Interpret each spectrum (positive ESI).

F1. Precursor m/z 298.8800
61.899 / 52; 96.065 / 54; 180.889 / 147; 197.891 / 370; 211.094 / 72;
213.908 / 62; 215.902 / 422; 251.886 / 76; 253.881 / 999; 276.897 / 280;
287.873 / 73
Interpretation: Reads as inorganic or metal-containing ion. Retention time: 6.3 min.

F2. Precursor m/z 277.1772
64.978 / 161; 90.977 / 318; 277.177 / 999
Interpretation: Best ion formula, uncertain: C15H26NaO3+. This ion alone may not settle the call. Retention time: 10.4 min.

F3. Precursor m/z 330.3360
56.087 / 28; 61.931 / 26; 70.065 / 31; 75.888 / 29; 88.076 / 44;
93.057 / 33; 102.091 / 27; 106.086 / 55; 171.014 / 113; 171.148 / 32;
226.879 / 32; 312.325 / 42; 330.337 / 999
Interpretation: Composition C20H44NO2+; not identified further. Retention time: 10.6 min.

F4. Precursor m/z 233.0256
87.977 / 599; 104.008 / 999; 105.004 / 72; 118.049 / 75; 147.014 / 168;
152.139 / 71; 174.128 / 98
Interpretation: No confident match or formula. Retention time: 13.2 min.

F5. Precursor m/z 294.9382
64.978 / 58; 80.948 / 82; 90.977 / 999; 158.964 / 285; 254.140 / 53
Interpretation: Reads as inorganic or metal-containing ion. Retention time: 14.0 min.

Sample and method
Mass spectrometer: Q Exactive
Run details: run type: blank
Dataset: ONR Primary - Rat - fecal
